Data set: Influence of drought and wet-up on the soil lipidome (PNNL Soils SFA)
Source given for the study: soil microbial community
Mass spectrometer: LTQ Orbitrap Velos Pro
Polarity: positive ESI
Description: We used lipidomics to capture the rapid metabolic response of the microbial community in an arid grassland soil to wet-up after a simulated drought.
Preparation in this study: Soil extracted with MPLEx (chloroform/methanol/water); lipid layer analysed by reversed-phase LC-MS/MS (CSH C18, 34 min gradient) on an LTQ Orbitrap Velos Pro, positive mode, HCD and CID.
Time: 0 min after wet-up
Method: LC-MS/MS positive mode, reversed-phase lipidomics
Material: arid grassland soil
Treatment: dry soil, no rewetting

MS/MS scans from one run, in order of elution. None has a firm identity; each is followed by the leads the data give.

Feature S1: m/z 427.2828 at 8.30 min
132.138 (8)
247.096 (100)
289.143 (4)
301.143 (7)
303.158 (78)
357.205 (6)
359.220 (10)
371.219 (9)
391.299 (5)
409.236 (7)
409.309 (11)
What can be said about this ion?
Ion formula probably C27H39O4+. Confidence 0.50.
Peak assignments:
247.096 = C14H15O4+
289.143 = C17H21O4+
301.143 = C18H21O4+
303.158 = C18H23O4+
357.205 = C22H29O4+ (loss of C5H10)
359.220 = C22H31O4+ (loss of C5H8)

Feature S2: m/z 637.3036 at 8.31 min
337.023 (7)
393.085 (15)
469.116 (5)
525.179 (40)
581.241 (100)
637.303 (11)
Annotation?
Losses from the precursor: C4H8 to 581.241. Candidate ion formulas, none certain: C29H49O15+ (score 0.83, explains 93%). If right, neutral C29H48O15, [M+H]+. Assuming C29H49O15+: assigned ions: 581.241 C25H41O15+, 525.179 C21H33O15+, 469.116 C17H25O15+, 393.085 C11H21O15+, 337.023 C7H13O15+.

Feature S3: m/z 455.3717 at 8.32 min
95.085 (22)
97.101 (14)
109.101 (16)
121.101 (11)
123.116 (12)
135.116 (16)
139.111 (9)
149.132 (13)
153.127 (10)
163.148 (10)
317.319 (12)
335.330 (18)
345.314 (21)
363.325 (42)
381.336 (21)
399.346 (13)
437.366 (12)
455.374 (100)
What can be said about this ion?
Ion formula probably C27H51O5+. Confidence 0.86.
Peak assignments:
95.085 = C7H11+
97.101 = C7H13+
109.101 = C8H13+
121.101 = C9H13+
123.116 = C9H15+
135.116 = C10H15+
139.111 = C9H15O+
149.132 = C11H17+
153.127 = C10H17O+
163.148 = C12H19+
317.319 = C23H41+
335.330 = C23H43O+
345.314 = C24H41O+
363.325 = C24H43O2+ (loss of C3H8O3)
381.336 = C24H45O3+ (loss of C3H6O2)
399.346 = C24H47O4+ (loss of C3H4O)
455.374 = precursor

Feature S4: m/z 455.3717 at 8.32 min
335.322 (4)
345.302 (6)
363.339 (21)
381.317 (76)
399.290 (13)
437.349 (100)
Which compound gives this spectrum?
Ion formula probably C27H51O5+. This scan alone may not settle the call. Some main peaks are unassigned, so the spectrum may be mixed.

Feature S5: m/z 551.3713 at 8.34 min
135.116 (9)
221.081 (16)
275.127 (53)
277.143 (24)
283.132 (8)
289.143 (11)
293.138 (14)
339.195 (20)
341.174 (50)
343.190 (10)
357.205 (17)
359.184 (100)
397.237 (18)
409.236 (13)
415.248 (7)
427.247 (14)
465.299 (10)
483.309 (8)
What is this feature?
Likely formula C35H50O5 ([M+H]+, ion C35H51O5+). Confidence 0.73.
Peak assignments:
135.116 = C10H15+
221.081 = C12H13O4+
275.127 = C16H19O4+
277.143 = C16H21O4+
283.132 = C18H19O3+
289.143 = C17H21O4+
293.138 = C16H21O5+
339.195 = C22H27O3+
341.174 = C21H25O4+
343.190 = C21H27O4+
357.205 = C22H29O4+
359.184 = C21H27O5+
397.237 = C25H33O4+
409.236 = C26H33O4+
415.248 = C25H35O5+
427.247 = C26H35O5+
465.299 = C30H41O4+ (loss of C5H10O)
483.309 = C30H43O5+ (loss of C5H8)

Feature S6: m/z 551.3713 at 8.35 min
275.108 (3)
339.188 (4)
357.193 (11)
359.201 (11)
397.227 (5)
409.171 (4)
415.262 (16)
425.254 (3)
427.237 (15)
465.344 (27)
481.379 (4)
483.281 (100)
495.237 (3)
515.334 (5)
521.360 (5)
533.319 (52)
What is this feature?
Ion formula probably C35H51O5+. This scan alone may not settle the call. Some main peaks are unassigned, so the spectrum may be mixed.

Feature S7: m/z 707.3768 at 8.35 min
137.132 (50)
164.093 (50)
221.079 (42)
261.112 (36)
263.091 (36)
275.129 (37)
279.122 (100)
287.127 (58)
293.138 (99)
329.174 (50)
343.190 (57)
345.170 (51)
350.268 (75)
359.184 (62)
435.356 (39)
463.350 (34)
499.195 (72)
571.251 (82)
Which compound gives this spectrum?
By mass alone: 164.093 C7H10N5+, 137.132 C10H17+.

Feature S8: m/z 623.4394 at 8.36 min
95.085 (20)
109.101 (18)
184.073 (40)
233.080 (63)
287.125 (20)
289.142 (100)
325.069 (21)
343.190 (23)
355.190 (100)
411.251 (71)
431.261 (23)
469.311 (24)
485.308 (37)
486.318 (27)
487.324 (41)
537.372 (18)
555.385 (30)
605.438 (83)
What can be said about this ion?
By mass alone: 109.101 C8H13+, 95.085 C7H11+.

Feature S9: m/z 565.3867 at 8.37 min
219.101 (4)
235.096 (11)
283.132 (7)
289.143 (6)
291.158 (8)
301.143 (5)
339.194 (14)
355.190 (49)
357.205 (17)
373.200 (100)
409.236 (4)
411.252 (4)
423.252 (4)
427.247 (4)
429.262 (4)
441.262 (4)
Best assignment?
Ion formula probably C36H53O5+. Class: Prenol lipids. Confidence 0.88.
Peak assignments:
219.101 = C13H15O3+
235.096 = C13H15O4+
283.132 = C18H19O3+
289.143 = C17H21O4+
291.158 = C17H23O4+
301.143 = C18H21O4+
339.194 = C22H27O3+
355.190 = C22H27O4+
357.205 = C22H29O4+
373.200 = C22H29O5+
411.252 = C26H35O4+
429.262 = C26H37O5+

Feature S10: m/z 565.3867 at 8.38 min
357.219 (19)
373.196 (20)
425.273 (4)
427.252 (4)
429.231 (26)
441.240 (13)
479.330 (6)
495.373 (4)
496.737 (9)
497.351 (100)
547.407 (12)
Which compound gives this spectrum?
Ion formula probably C36H53O5+. This scan alone may not settle the call. Some main peaks are unassigned, so the spectrum may be mixed.

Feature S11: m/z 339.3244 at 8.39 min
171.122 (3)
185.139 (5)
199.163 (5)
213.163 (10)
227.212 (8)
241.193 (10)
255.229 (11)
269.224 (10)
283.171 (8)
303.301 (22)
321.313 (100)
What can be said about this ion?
Tentatively the lipid FA 22:1 (C22H42O2, [M+H]+). Confidence 0.68.
Peak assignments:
321.313 = C22H41O+ (loss of H2O)

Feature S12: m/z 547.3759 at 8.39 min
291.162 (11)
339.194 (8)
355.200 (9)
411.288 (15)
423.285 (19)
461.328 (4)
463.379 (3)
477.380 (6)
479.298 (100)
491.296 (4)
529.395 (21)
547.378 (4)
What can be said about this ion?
Ion formula probably C36H51O4+. Another ion of the same compound would help confirm this. Some main peaks are unassigned, so the spectrum may be mixed.

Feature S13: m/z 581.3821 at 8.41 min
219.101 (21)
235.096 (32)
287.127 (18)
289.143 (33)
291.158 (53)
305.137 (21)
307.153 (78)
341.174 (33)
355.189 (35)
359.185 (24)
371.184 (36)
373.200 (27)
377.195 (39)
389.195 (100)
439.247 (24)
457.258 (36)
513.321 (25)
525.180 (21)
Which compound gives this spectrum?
Ion formula probably C36H53O6+. Confidence 0.58.
Peak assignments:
219.101 = C13H15O3+
235.096 = C13H15O4+
287.127 = C17H19O4+
289.143 = C17H21O4+
291.158 = C17H23O4+
305.137 = C17H21O5+
307.153 = C17H23O5+
341.174 = C21H25O4+
355.189 = C22H27O4+
359.185 = C21H27O5+
371.184 = C22H27O5+
373.200 = C22H29O5+
377.195 = C21H29O6+
389.195 = C22H29O6+
439.247 = C27H35O5+
457.258 = C27H37O6+
513.321 = C31H45O6+ (loss of C5H8)

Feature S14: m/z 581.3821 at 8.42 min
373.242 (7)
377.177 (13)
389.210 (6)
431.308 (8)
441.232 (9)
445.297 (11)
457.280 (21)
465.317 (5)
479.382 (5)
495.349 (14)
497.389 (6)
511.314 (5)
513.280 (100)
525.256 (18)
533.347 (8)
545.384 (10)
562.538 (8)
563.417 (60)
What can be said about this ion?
Ion formula probably C36H53O6+. This scan alone may not settle the call. Some main peaks are unassigned, so the spectrum may be mixed.

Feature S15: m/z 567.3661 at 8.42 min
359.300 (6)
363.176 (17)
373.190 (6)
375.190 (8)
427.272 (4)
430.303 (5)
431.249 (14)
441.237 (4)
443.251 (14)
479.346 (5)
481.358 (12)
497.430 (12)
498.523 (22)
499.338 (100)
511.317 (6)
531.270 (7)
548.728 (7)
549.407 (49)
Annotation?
Ion formula probably C35H51O6+. This scan alone may not settle the call. Some main peaks are unassigned, so the spectrum may be mixed.

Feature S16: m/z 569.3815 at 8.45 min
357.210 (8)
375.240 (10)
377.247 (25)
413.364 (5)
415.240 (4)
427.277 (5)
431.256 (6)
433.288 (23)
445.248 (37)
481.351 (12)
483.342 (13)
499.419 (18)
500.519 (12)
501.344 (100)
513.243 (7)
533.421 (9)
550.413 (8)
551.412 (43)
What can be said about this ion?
The ion is C35H53O6+. This scan alone may not settle the call. Some main peaks are unassigned, so the spectrum may be mixed.

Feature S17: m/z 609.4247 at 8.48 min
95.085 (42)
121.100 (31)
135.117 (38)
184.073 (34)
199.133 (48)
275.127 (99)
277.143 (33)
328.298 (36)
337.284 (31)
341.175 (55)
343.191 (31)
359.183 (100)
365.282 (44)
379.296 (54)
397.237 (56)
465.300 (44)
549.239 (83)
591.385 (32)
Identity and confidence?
By mass alone: 135.117 C10H15+, 95.085 C7H11+.

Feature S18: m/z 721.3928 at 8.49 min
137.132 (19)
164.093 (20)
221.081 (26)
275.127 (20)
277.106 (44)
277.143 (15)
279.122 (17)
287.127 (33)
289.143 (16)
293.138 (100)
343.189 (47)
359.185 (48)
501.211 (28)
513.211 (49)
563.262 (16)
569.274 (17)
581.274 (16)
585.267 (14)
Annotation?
Ion formula probably C43H53N4O6+. This scan alone may not settle the call. Confidence 0.72.
Peak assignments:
137.132 = C10H17+
501.211 = C28H29N4O5+
513.211 = C29H29N4O5+
563.262 = C34H35N4O4+
569.274 = C33H37N4O5+
581.274 = C34H37N4O5+
585.267 = C33H37N4O6+

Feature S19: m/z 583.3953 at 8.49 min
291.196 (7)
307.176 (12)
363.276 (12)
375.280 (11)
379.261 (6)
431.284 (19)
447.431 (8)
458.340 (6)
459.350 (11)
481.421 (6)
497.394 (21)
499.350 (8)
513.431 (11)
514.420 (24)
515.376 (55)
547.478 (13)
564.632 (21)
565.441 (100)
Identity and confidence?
Ion formula probably C36H55O6+. This scan alone may not settle the call. Some main peaks are unassigned, so the spectrum may be mixed.

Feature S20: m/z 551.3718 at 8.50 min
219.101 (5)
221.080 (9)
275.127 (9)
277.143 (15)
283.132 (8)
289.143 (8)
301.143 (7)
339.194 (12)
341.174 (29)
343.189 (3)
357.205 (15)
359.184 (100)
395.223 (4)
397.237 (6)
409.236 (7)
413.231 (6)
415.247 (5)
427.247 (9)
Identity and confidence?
Likely formula C35H50O5 ([M+H]+, ion C35H51O5+). Class: Prenol lipids. Confidence 0.75.
Peak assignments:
219.101 = C13H15O3+
221.080 = C12H13O4+
275.127 = C16H19O4+
277.143 = C16H21O4+
283.132 = C18H19O3+
289.143 = C17H21O4+
301.143 = C18H21O4+
339.194 = C22H27O3+
341.174 = C21H25O4+
357.205 = C22H29O4+
359.184 = C21H27O5+
397.237 = C25H33O4+
409.236 = C26H33O4+
413.231 = C25H33O5+
415.247 = C25H35O5+
427.247 = C26H35O5+

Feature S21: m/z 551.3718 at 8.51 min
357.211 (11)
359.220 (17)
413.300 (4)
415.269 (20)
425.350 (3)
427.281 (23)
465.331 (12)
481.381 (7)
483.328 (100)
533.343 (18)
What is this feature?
Ion formula probably C35H51O5+. This scan alone may not settle the call.

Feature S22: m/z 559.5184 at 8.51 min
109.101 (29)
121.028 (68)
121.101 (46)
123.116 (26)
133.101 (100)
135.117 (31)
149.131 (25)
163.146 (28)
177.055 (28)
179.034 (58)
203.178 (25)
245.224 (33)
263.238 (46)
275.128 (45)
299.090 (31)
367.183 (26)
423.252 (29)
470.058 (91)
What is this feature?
Ion formula probably C36H67N2O2+. Another ion of the same compound would help confirm this.

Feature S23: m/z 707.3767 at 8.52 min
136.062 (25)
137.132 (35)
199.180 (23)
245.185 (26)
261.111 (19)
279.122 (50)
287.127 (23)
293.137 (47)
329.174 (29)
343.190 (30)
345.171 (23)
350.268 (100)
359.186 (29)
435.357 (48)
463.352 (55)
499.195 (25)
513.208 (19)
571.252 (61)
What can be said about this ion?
By mass alone: 137.132 C10H17+.

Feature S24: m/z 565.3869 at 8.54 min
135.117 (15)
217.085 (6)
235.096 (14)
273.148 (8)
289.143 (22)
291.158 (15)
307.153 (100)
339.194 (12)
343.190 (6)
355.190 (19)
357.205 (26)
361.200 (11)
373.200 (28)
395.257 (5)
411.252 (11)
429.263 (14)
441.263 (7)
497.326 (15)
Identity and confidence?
Ion formula probably C36H53O5+. Confidence 0.88.
Peak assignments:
135.117 = C10H15+
217.085 = C13H13O3+
235.096 = C13H15O4+
273.148 = C17H21O3+
289.143 = C17H21O4+
291.158 = C17H23O4+
307.153 = C17H23O5+
339.194 = C22H27O3+
343.190 = C21H27O4+
355.190 = C22H27O4+
357.205 = C22H29O4+
361.200 = C21H29O5+
373.200 = C22H29O5+
395.257 = C26H35O3+
411.252 = C26H35O4+
429.263 = C26H37O5+
441.263 = C27H37O5+
497.326 = C31H45O5+ (loss of C5H8)

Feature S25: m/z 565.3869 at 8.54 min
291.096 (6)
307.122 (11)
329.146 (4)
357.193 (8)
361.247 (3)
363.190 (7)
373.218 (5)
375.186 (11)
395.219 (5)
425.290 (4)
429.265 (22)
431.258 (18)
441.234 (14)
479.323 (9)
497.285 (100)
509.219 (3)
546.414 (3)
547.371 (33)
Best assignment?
Ion formula probably C36H53O5+. This scan alone may not settle the call. Some main peaks are unassigned, so the spectrum may be mixed.
